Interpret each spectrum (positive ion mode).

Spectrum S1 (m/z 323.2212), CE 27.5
55.0550 41 C4H7+
67.0549 29 C5H7+
69.0706 18 C5H9+
79.0548 25 C6H7+
81.0705 27 C6H9+
83.0861 19 C6H11+
91.0546 17 C7H7+
93.0703 19 C7H9+
95.0493 14 C6H7O+
95.0861 19 C7H11+
97.1015 32 C7H13+
105.0702 14 C8H9+
107.0857 21 C8H11+
119.0856 15 C9H11+
123.0806 14 C8H11O+
125.0960 27 C8H13O+
203.1273 16 C10H19O4+
223.1324 12 C13H19O3+
273.1844 17 C18H25O2+
291.1950 100 C18H27O3+
305.2106 23 C19H29O3+
323.2217 14 precursor
Assignment: A weak lead: FA 18:4;O2 methyl ester, C19H30O4, [M+H]+.

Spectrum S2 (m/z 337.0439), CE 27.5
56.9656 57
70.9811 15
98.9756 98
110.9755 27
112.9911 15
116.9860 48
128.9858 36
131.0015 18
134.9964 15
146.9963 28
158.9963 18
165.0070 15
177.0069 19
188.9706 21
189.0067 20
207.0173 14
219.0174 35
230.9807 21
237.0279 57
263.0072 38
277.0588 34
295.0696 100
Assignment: Probably not a sample metabolite as such: calcium adduct ion, CaC10H17O10+.

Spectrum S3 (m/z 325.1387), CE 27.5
53.0392 3
55.0185 3
57.0341 3
69.0342 22 C4H5O+
71.0498 5 C4H7O+
81.0340 16 C5H5O+
89.0387 4
97.0287 6 C5H5O2+
99.0443 7 C5H7O2+
117.0337 5 C8H5O+
118.0653 6 C8H8N+
135.0439 9 C8H7O2+
137.0596 4
145.0283 8 C9H5O2+
145.0757 8 C9H9N2+
147.0915 8 C9H11N2+
163.0387 47 C9H7O3+
173.0707 14 C10H9N2O+
175.0867 5 C10H11N2O+
191.0812 100 C10H11N2O2+ (piece *n1c(=O)c(=O)[nH]c2cc(C)c(C)cc21)
307.1283 30 C15H19N2O5+
325.1383 19 precursor
Assignment: [M+H]+ of C15H20N2O6, probably Quinoxalinedione + 2Methyl +, Cc1cc2[nH]c(=O)c(=O)n(CC(O)C(O)C(O)CO)c2cc1C.
Candidates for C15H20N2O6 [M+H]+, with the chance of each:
Quinoxalinedione + 2Methyl +, Cc1cc2[nH]c(=O)c(=O)n(CC(O)C(O)C(O)CO)c2cc1C: 75%
other: 25%

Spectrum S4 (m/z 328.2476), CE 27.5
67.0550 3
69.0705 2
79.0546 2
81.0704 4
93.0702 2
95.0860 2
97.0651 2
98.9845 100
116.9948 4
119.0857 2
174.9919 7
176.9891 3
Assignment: Ion C18H34NO4+, likely [M+NH4]+ of C18H30O4; structure open. Much of the strong signal is not assigned to this ion.

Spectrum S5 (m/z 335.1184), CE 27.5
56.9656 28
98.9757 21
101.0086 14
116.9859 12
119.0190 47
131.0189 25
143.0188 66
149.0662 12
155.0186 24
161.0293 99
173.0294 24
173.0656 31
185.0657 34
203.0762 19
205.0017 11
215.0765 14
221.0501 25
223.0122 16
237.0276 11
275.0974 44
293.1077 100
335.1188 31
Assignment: Losses from the precursor: C2H2O to 293.1077, C2H4O2 to 275.0974, C5H8O4 to 203.0762, C6H10O5 to 173.0656.

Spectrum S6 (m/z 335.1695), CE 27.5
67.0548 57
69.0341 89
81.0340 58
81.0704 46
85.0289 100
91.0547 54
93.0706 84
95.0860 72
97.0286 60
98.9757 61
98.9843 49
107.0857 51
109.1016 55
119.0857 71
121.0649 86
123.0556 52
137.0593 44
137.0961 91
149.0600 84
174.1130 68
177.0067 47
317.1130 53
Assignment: Fragments with one fitting formula: 174.1130 C8H16NO3+, 137.0961 C9H13O+, 123.0556 C6H7N2O+, 121.0649 C8H9O+, 119.0857 C9H11+, 109.1016 C8H13+, 107.0857 C8H11+, 97.0286 C5H5O2+, 95.0860 C7H11+, 91.0547 C7H7+, 85.0289 C4H5O2+, 81.0704 C6H9+, 81.0340 C5H5O+.

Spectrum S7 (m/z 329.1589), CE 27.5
57.0343 6 C3H5O+
67.0549 5 C5H7+
69.0343 7 C4H5O+
75.0446 5 C3H7O2+
79.0549 14 C6H7+
81.0704 14 C6H9+
85.0290 21 C4H5O2+
91.0548 13 C7H7+
93.0703 67 C7H9+
95.0495 8 C6H7O+
95.0860 9 C7H11+
97.0288 6 C5H5O2+
98.9846 100
105.0703 10 C8H9+
107.0857 5 C8H11+
111.0805 8 C7H11O+
119.0859 5 C9H11+
121.1013 90 C9H13+
139.1119 12 C9H15O+
149.0961 8 C10H13O+
167.1067 9 C10H15O2+
174.9919 7
Assignment: Tentative composition C16H25O7+.

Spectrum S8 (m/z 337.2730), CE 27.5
55.0550 43 C4H7+
57.0343 26 C3H5O+
57.0706 8 C4H9+
67.0549 95 C5H7+
69.0705 49 C5H9+
79.0548 25 C6H7+
81.0704 88 C6H9+
83.0860 25 C6H11+
91.0546 15 C7H7+
93.0702 21 C7H9+
95.0859 68 C7H11+
97.1015 12 C7H13+
105.0701 12 C8H9+
107.0857 12 C8H11+
109.1014 26 C8H13+
119.0854 7 C9H11+
121.1012 10 C9H13+
123.1169 9 C9H15+
133.1010 9 C10H13+
147.1165 6 C11H15+
263.2366 6 C18H31O+
337.2730 100 precursor
Assignment: Probably MG 18:2, C21H38O4, as [M+H-H2O]+.

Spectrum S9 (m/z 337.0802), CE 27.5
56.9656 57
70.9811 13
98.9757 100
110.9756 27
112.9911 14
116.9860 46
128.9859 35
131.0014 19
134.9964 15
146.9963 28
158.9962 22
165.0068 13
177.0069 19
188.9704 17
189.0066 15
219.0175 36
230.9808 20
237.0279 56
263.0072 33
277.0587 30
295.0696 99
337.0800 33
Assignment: Probably not a sample metabolite as such: calcium adduct ion, CaC11H21O9+.

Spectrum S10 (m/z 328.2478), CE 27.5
55.0550 19 C4H7+
67.0550 6 C5H7+
69.0707 5 C5H9+
79.0548 10 C6H7+
81.0705 5 C6H9+
83.0861 14 C6H11+
91.0548 4 C7H7+
93.0703 3
95.0860 3
97.0652 5 C6H9O+
97.1016 28 C7H13+
98.9845 100
105.0701 5 C8H9+
107.0858 29 C8H11+
116.9950 4
125.0962 22 C8H13O+
133.1013 3
145.1007 3
174.9923 9
176.9894 3
189.1121 35 C9H17O4+
275.2003 18 C18H27O2+
Assignment: Composition C18H34NO4+; not identified further.

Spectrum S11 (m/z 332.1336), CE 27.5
61.0291 3
67.0549 3
69.0342 7 C4H5O+
73.0288 2
81.0342 2
85.0290 9 C4H5O2+
97.0289 4 C5H5O2+
106.0655 5 C7H8N+
108.0810 100 C7H10N+
123.0679 4
124.0757 17 C7H10NO+
127.0389 2
134.0600 10 C8H8NO+
136.0754 14 C8H10NO+
152.0704 71 C8H10NO2+
170.0807 6 C8H12NO3+
314.1228 30 C14H20NO7+
332.1362 35 precursor
Assignment: Tentatively Pyridoxine + O-Hex, Cc1ncc(COC2OC(CO)C(O)C(O)C2O)c(CO)c1O or a related isomer (C14H21NO8, [M+H]+). Likely class: Pyridines and derivatives.
Candidates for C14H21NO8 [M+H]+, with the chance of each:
Pyridoxine + O-Hex, Cc1ncc(COC2OC(CO)C(O)C(O)C2O)c(CO)c1O: 24%
Cc1ncc(COCC2OC(O)C(O)C(O)C2O)c(CO)c1O: 6%
Cc1ncc(COC2(CO)OC(CO)C(O)C2O)c(CO)c1O: 4%
other: 66%

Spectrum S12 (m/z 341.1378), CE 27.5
122.0363 8
129.0699 7 C10H9+
137.0596 100 C8H9O2+
174.0675 9
175.0751 8 C11H11O2+
187.0752 25 C12H11O2+
189.0908 12 C12H13O2+
203.0852 12 C16H11+
217.0854 17 C13H13O3+
219.0802 9 C16H11O+
231.0801 15 C17H11O+
247.0747 7 C17H11O2+
248.0828 15 C17H12O2+•
259.0753 5 C18H11O2+
263.1062 14 C18H15O2+
276.0780 8
279.1012 10 C18H15O3+
291.1012 31 C19H15O3+
296.1035 7
311.1272 11 C19H19O4+
323.1272 26 C20H19O4+
341.1378 24 precursor
Assignment: [M+H-H2O]+ of C20H22O6, probably pinoresinol, COc1cc(C2OCC3C(c4ccc(O)c(OC)c4)OCC23)ccc1O.
Candidates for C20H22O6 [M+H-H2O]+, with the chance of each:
pinoresinol, COc1cc(C2OCC3C(c4ccc(O)c(OC)c4)OCC23)ccc1O: 71%
COc1cc(C2c3cc(O)c(OC)cc3CC3C(O)OCC23)ccc1O: 8%
COc1cc(C2c3cc(O)c(OC)cc3C(O)C3COCC23)ccc1O: 7%
other: 14%

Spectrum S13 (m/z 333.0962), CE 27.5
81.0704 5 C6H9+
98.9845 6
125.0599 9 C7H9O2+
133.0283 8 C8H5O2+
135.0439 15 C8H7O2+
137.0595 61 C8H9O2+
149.0596 5 C9H9O2+
153.0545 6 C8H9O3+
163.0388 52 C9H7O3+
164.0701 5
167.0338 100 C8H7O4+
181.0495 10 C9H9O4+
193.0492 6 C10H9O4+
199.0752 5 C13H11O2+
209.0440 24 C10H9O5+
227.0698 16 C14H11O3+
243.0650 5 C14H11O4+
255.0646 10 C15H11O4+
259.0963 46 C15H15O4+
287.0909 54 C16H15O5+
315.0858 14 C17H15O6+
333.0956 7 precursor
Assignment: Tentatively 3,4',5-Trihydroxy-3',7-dimethoxyflavanone, COc1cc(O)c2c(c1)OC(c1ccc(O)c(OC)c1)C(O)C2=O or a related isomer (C17H16O7, [M+H]+). Likely class: Flavonoids.
Candidates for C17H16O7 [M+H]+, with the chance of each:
Blumeatin B, COc1cc(O)c2c(c1)OC(c1ccc(OC)c(O)c1)C(O)C2=O: 19%
3,4',5-Trihydroxy-3',7-dimethoxyflavanone, COc1cc(O)c2c(c1)OC(c1ccc(O)c(OC)c1)C(O)C2=O: 8%
other: 73%

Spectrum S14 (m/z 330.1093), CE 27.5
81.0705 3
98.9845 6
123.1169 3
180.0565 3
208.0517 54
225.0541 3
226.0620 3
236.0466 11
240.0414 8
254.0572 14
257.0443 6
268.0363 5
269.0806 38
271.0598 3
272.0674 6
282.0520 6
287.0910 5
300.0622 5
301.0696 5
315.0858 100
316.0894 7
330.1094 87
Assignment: Ranked ion formulas (unconfirmed): C14H21NO6P+ (82% of fragment height). If C14H21NO6P+: fragment formulas: 282.0520 C12H13NO5P+, 272.0674 C11H15NO5P+, 268.0363 C11H11NO5P+, 254.0572 C11H13NO4P+, 240.0414 C10H11NO4P+, 236.0466 C11H11NO3P+, 98.9845 H4O4P+.

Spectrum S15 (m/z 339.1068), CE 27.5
69.0342 8 C4H5O+
81.0340 5 C5H5O+
85.0289 4 C4H5O2+
89.0390 8 C7H5+
97.0288 15 C5H5O2+
117.0336 26 C8H5O+
135.0439 5 C8H7O2+
145.0282 62 C9H5O2+
149.0595 8 C9H9O2+
177.0544 100 C10H9O3+
178.0579 3
195.0648 3
321.0941 4
339.1062 7 precursor
Assignment: Tentatively HY-N2723, COc1cc(C=CC(=O)OCC2OC(O)C(O)C(O)C2O)ccc1O or a related isomer (C16H20O9, [M+H-H2O]+). Likely class: Cinnamic acids and derivatives.
Candidates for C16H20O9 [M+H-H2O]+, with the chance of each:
HY-N2723, COc1cc(C=CC(=O)OCC2OC(O)C(O)C(O)C2O)ccc1O: 19%
Feruloyl Hexoside, COc1cc(C=CC(=O)OC2OC(CO)C(O)C(O)C2O)ccc1O: 14%
other: 67%

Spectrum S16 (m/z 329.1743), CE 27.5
55.0187 6 C3H3O+
57.0343 8 C3H5O+
69.0707 11 C5H9+
79.0548 14 C6H7+
81.0704 8 C6H9+
97.0652 77 C6H9O+
98.9845 100
159.0804 5 C11H11O+
169.1010 6 C13H13+
173.0600 5 C11H9O2+
174.9919 9
185.0958 6 C13H13O+
197.0957 7 C14H13O+
201.0913 7 C13H13O2+
213.0910 12 C14H13O2+
215.1064 42 C14H15O2+
229.1223 7 C15H17O2+
233.1175 11 C14H17O3+
285.1479 10 C18H21O3+
287.1273 6 C17H19O4+
311.1639 18 C20H23O3+
329.1739 41 precursor
Assignment: Composition C20H25O4+; not identified further.

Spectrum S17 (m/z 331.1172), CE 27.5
67.0186 8 C4H3O+
67.0550 13 C5H7+
79.0548 7 C6H7+
81.0705 45 C6H9+
93.0703 8 C7H9+
95.0496 6 C6H7O+
95.0859 12 C7H11+
98.9846 100
123.0442 14 C7H7O2+
123.1169 26
133.0283 14 C8H5O2+
148.0519 8
151.0387 10 C8H7O3+
163.0388 12 C9H7O3+
163.0753 18 C10H11O2+
167.0338 90 C8H7O4+
176.9887 7
185.0444 29 C8H9O5+
187.1328 6
191.0701 72 C11H11O3+
193.0493 10 C10H9O4+
331.1171 58 precursor
Assignment: Ion C18H19O6+, likely [M+H]+ of C18H18O6; structure open.
Candidates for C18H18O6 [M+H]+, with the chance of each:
COc1cc(O)c2c(c1)OC(c1ccc(OC)c(OC)c1)CC2=O: 10%
Cerasinone, COc1ccc(C2CC(=O)c3c(OC)cc(O)cc3O2)c(OC)c1: 4%
other: 86%

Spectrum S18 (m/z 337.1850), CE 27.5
67.0547 11 C5H7+
69.0341 6 C4H5O+
81.0703 12 C6H9+
85.0292 6 C4H5O2+
93.0702 18 C7H9+
95.0859 100 C7H11+
121.1014 12 C9H13+
122.0603 15
136.0617 22
139.1115 83 C9H15O+
157.1221 35 C9H17O2+
175.1324 16 C9H19O3+
Assignment: Ion C15H29O8+, likely [M+H]+ of C15H28O8; structure open.
Candidates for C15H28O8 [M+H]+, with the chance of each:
C=CC(CO)C(CCO)CCOC1OC(CO)C(O)C(O)C1O: 7%
O=C(O)CCCCCCCCOC1OC(CO)C(O)C(O)C1O (in silico): 7%
other: 86%

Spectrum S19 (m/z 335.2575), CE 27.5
55.0550 14 C4H7+
57.0343 18 C3H5O+
67.0550 68 C5H7+
69.0705 19 C5H9+
79.0549 32 C6H7+
81.0705 66 C6H9+
91.0546 14 C7H7+
93.0703 40 C7H9+
95.0860 60 C7H11+
105.0701 14 C8H9+
107.0858 22 C8H11+
109.1013 28 C8H13+
119.0858 12 C9H11+
121.1015 22 C9H13+
123.1170 10 C9H15+
131.0857 8 C10H11+
135.1169 16 C10H15+
145.1010 8 C11H13+
149.1324 9 C11H17+
243.2099 7 C18H27+
261.2209 14 C18H29O+
335.2576 100 precursor
Assignment: A weak lead: MG 18:3, C21H36O4, [M+H-H2O]+.

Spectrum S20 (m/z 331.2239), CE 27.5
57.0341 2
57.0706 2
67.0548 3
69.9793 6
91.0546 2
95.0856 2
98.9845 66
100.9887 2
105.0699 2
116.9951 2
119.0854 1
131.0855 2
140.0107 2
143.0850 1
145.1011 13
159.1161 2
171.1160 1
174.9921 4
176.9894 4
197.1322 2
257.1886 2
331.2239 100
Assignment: Ranked ion formulas (unconfirmed): C19H32NaO3+ (56% of fragment height).

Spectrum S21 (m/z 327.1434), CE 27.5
57.0344 4 C3H5O+
61.0292 8 C2H5O2+
69.0342 24 C4H5O+
73.0291 4 C3H5O2+
81.0341 9 C5H5O+
85.0289 34 C4H5O2+
87.0446 6 C4H7O2+
89.0602 8 C4H9O2+
95.0860 7 C7H11+
97.0288 17 C5H5O2+
98.9845 100
109.0286 5 C6H5O2+
123.0805 5 C8H11O+
127.0390 11 C6H7O3+
133.0857 4
145.0495 8 C6H9O4+
149.0961 7 C10H13O+
165.0909 51 C10H13O2+
174.9921 13
182.0495 5
208.0284 5
327.1437 28 precursor
Assignment: Tentative composition C16H23O7+. The call may need more than this one scan.

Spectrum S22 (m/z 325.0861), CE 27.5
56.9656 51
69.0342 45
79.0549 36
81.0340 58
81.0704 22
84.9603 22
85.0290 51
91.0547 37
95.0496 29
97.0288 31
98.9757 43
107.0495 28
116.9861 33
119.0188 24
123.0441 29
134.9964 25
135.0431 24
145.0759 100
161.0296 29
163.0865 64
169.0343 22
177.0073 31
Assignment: Fragments with one fitting formula: 145.0759 C9H9N2+, 123.0441 C7H7O2+, 107.0495 C7H7O+, 97.0288 C5H5O2+, 95.0496 C6H7O+, 91.0547 C7H7+, 85.0290 C4H5O2+, 81.0704 C6H9+, 81.0340 C5H5O+.

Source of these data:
Organism listed for the study: Catalpa ovata
Instrument: Q Exactive
Project: Reference metabolome of Catalpa ovata, several tissues, redundant spectra removed
